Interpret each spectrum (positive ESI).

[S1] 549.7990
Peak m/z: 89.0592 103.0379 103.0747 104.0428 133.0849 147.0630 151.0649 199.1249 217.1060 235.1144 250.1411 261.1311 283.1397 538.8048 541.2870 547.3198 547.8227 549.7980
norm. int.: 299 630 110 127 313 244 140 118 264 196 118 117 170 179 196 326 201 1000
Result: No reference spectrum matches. Formula: undetermined. Low-mass fragments fit 103.0379 C4H7O3+, 89.0592 C4H9O2+. Commonly read as 89.0592 (polyethylene glycol unit), though other structures fit. RT = 212 s

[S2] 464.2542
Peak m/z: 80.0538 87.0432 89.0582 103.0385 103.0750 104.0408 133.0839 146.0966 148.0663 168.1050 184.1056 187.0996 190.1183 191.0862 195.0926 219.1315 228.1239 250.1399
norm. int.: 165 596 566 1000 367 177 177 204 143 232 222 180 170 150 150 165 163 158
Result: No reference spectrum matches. Formula: undetermined. Low-mass fragments fit 103.0385 C4H7O3+, 89.0582 C4H9O2+, 87.0432 C4H7O2+. Commonly read as 89.0582 (polyethylene glycol unit), though other structures fit. RT = 205 s

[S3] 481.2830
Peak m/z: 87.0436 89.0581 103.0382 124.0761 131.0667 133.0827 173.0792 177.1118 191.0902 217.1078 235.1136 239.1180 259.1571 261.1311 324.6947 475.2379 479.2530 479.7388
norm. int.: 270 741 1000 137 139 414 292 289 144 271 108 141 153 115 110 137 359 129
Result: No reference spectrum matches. Formula: undetermined. Low-mass fragments fit 103.0382 C4H7O3+, 89.0581 C4H9O2+, 87.0436 C4H7O2+. Commonly read as 89.0581 (polyethylene glycol unit), though other structures fit. RT = 204 s

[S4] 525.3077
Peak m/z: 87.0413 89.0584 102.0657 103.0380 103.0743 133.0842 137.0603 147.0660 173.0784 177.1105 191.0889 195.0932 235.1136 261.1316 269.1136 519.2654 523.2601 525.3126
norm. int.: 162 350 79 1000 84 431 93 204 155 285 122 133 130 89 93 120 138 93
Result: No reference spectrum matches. Formula: undetermined. Low-mass fragments fit 103.0380 C4H7O3+, 89.0584 C4H9O2+. Commonly read as 89.0584 (polyethylene glycol unit), though other structures fit. RT = 210 s

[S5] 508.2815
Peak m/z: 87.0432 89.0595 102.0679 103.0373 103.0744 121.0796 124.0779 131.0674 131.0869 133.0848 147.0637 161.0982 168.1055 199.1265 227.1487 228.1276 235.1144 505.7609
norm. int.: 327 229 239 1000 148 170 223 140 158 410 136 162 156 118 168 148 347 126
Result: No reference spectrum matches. Formula: undetermined. Low-mass fragments fit 103.0373 C4H7O3+, 89.0595 C4H9O2+, 87.0432 C4H7O2+. Commonly read as 89.0595 (polyethylene glycol unit), though other structures fit. RT = 210 s

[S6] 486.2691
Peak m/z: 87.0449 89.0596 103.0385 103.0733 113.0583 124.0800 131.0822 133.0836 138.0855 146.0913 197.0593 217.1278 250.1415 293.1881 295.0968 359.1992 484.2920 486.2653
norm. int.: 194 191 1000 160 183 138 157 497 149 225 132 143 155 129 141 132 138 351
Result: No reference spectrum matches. Formula: undetermined. Low-mass fragments fit 103.0385 C4H7O3+, 89.0596 C4H9O2+. Commonly read as 89.0596 (polyethylene glycol unit), though other structures fit. RT = 208 s

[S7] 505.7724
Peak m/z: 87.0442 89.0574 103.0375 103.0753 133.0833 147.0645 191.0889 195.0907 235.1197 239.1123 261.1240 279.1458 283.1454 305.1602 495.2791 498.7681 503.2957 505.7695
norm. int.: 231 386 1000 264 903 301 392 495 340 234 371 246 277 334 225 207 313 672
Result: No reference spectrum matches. Formula: undetermined. Low-mass fragments fit 103.0753 C5H11O2+, 103.0375 C4H7O3+, 87.0442 C4H7O2+. RT = 208 s

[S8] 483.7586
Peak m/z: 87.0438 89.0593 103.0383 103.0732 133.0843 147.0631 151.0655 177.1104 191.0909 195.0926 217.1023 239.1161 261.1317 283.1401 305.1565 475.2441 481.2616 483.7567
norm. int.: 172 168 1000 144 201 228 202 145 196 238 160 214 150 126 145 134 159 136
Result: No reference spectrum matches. Formula: undetermined. Low-mass fragments fit 103.0383 C4H7O3+, 89.0593 C4H9O2+, 87.0438 C4H7O2+. Commonly read as 89.0593 (polyethylene glycol unit), though other structures fit. RT = 205 s

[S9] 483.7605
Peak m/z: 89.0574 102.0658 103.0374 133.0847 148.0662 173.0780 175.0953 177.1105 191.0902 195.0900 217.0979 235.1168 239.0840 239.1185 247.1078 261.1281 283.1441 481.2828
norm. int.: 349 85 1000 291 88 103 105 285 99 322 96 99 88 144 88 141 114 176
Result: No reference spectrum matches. Formula: undetermined. Low-mass fragments fit 103.0374 C4H7O3+. RT = 204 s

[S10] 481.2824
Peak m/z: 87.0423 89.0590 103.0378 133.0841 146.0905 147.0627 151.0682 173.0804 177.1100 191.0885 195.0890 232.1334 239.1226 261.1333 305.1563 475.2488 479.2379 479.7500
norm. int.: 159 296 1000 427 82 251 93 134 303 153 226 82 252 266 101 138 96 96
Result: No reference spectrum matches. Formula: undetermined. Low-mass fragments fit 146.0905 C5H12N3O2+, 103.0378 C4H7O3+, 89.0590 C4H9O2+, 87.0423 C4H7O2+. Commonly read as 89.0590 (polyethylene glycol unit), though other structures fit. RT = 205 s

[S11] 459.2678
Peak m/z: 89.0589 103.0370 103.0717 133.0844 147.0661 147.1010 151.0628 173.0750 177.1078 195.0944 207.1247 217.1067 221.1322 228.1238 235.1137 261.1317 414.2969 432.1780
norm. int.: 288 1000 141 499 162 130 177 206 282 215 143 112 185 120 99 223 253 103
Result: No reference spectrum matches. Formula: undetermined. Low-mass fragments fit 103.0370 C4H7O3+, 89.0589 C4H9O2+. Commonly read as 89.0589 (polyethylene glycol unit), though other structures fit. RT = 203 s

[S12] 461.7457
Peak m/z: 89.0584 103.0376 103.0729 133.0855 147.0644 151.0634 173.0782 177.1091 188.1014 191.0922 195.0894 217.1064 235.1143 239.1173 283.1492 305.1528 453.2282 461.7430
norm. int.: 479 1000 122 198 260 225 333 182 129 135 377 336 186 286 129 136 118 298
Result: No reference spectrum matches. Formula: undetermined. Low-mass fragments fit 103.0376 C4H7O3+, 89.0584 C4H9O2+. Commonly read as 89.0584 (polyethylene glycol unit), though other structures fit. RT = 202 s

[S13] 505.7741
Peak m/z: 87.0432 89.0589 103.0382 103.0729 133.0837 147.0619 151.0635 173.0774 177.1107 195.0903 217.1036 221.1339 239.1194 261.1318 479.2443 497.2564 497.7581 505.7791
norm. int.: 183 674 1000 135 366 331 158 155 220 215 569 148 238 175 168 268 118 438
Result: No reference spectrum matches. Formula: undetermined. Low-mass fragments fit 103.0382 C4H7O3+, 89.0589 C4H9O2+, 87.0432 C4H7O2+. Commonly read as 89.0589 (polyethylene glycol unit), though other structures fit. RT = 207 s

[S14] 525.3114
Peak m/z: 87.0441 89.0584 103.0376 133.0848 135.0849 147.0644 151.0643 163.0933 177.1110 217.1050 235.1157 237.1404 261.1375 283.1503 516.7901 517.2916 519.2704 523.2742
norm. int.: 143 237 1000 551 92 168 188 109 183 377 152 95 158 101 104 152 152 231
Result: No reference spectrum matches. Formula: undetermined. Low-mass fragments fit 103.0376 C4H7O3+, 89.0584 C4H9O2+, 87.0441 C4H7O2+. Commonly read as 89.0584 (polyethylene glycol unit), though other structures fit. RT = 209 s

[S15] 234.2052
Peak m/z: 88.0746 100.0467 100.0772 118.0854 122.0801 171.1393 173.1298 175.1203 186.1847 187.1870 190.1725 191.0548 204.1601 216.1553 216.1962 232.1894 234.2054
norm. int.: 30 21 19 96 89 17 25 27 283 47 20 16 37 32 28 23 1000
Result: Tentatively N,N-bis(2-hydroxyethyl)octan-1-amine oxide, CCCCCCCC[N+]([O-])(CCO)CCO (C12H27NO3, [M+H]+). Confidence 0.51. RT = 206 s.
Structure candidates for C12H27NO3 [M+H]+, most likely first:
N,N-bis(2-hydroxyethyl)octan-1-amine oxide, CCCCCCCC[N+]([O-])(CCO)CCO (0.51)
CCCCC(CC)C[N+]([O-])(CCO)CCO (in silico) (0.04)
other (0.45)
Peaks:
234.2054 C12H28NO3+ (precursor)
186.1847 C11H24NO+ (loss of CH4O2)
122.0801 C4H12NO3+ (loss of C8H16)
118.0854 C5H12NO2+ (loss of C7H16O)
88.0746 C4H10NO+ (loss of C8H18O2)

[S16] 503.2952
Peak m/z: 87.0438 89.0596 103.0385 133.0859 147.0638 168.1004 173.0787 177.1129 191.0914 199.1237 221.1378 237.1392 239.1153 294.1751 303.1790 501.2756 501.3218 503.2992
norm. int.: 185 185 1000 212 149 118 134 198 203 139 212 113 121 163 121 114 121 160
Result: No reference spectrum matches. Formula: undetermined. Low-mass fragments fit 103.0385 C4H7O3+, 89.0596 C4H9O2+, 87.0438 C4H7O2+. Commonly read as 89.0596 (polyethylene glycol unit), though other structures fit. RT = 209 s

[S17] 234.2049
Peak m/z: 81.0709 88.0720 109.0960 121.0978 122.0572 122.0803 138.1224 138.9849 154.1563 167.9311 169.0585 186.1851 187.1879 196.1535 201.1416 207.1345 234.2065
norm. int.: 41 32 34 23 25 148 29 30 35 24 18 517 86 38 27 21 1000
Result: Ion C12H28NO3+, likely [M+H]+ of C12H27NO3; structure open. A better scan would help confirm this. Confidence 0.77. RT = 207 s.
Structure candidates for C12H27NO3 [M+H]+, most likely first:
N,N-bis(2-hydroxyethyl)octan-1-amine oxide, CCCCCCCC[N+]([O-])(CCO)CCO (0.41)
other (0.59)
Peaks:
234.2065 C12H28NO3+ (precursor)
186.1851 C11H24NO+ (loss of CH4O2)
122.0803 C4H12NO3+ (loss of C8H16)

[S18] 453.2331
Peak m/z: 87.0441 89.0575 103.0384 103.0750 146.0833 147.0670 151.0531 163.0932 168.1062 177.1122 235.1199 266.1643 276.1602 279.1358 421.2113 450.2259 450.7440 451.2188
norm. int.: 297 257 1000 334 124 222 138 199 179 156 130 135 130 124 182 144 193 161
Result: Ion formula probably C20H37O11+. A better scan would help confirm this. RT = 203 s

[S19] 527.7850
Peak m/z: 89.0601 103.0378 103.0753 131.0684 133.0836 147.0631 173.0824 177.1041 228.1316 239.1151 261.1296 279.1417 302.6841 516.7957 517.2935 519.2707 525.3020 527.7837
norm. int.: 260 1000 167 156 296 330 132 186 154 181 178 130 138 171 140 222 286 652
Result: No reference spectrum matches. Formula: undetermined. Low-mass fragments fit 103.0753 C5H11O2+, 103.0378 C4H7O3+, 89.0601 C4H9O2+. Commonly read as 89.0601 (polyethylene glycol unit), though other structures fit. RT = 211 s

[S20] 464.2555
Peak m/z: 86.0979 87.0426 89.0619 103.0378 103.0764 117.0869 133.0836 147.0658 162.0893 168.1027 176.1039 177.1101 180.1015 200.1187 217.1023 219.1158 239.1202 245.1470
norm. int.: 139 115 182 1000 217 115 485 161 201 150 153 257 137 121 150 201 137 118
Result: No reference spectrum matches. Formula: undetermined. Low-mass fragments fit 103.0378 C4H7O3+, 87.0426 C4H7O2+. RT = 206 s

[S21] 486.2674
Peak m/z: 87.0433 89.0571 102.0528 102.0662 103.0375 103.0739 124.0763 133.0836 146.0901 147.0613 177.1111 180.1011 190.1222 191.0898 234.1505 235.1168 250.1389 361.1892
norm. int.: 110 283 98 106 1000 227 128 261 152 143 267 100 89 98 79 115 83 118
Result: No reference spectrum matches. Formula: undetermined. Low-mass fragments fit 146.0901 C5H12N3O2+, 103.0375 C4H7O3+, 87.0433 C4H7O2+. RT = 208 s

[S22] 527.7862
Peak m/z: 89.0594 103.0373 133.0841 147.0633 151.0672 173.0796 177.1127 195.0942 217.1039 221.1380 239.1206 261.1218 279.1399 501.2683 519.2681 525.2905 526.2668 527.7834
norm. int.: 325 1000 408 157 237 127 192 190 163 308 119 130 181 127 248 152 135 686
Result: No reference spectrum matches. Formula: undetermined. Low-mass fragments fit 103.0373 C4H7O3+, 89.0594 C4H9O2+. Commonly read as 89.0594 (polyethylene glycol unit), though other structures fit. RT = 209 s

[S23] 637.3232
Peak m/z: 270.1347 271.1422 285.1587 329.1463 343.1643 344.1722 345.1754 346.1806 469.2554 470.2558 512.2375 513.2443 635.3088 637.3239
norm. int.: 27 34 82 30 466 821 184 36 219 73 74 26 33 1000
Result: Ion formula probably C34H45N4O8+. Another ion of the same compound would help confirm this. Confidence 0.56. RT = 206 s.
Peaks:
637.3239 C34H45N4O8+ (precursor)
344.1722 C22H22N3O+
285.1587 C17H21N2O2+
271.1422 C16H19N2O2+

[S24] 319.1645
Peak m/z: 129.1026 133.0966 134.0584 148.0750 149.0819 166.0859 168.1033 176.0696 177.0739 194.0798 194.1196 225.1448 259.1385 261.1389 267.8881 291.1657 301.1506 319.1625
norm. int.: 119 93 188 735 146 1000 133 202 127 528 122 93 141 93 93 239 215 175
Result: Ion C17H23N2O4+, likely [M+H]+ of C17H22N2O4; structure open. Confidence 0.85. RT = 207 s.
Structure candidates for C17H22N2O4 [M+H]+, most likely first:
CCc1c(Cc2[nH]c(C(=O)O)c(C)c2CC)[nH]c(C(=O)O)c1C (0.10)
other (0.90)
Peaks:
319.1625 C17H23N2O4+ (precursor)
301.1506 C17H21N2O3+ (loss of H2O)
291.1657 C16H23N2O3+ (loss of CO)
194.0798 C10H12NO3+ (loss of C7H11NO)
176.0696 C10H10NO2+ (loss of C7H13NO2)
166.0859 C9H12NO2+ (loss of C8H11NO2)
148.0750 C9H10NO+ (loss of C8H13NO3)
134.0584 C8H8NO+ (loss of C9H15NO3)
133.0966 C5H13N2O2+ (loss of C12H10O2)

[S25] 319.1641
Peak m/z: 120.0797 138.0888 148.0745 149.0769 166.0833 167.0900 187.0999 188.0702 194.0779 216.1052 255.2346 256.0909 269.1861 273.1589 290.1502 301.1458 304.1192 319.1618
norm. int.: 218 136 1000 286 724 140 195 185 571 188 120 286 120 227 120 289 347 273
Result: Ion formula probably C17H23N2O4+. Much of the strong signal is not assigned to this ion. RT = 202 s

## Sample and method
Species: Homo sapiens
Mass spectrometer: maXis impact HD
Study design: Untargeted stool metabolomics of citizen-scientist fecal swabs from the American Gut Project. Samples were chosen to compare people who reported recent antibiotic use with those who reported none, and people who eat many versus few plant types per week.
Extract: 90% ethanol-water
Method: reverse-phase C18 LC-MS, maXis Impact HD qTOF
Material: stool (fecal swab)
Project: American Gut Phase 1 - Metabolomics
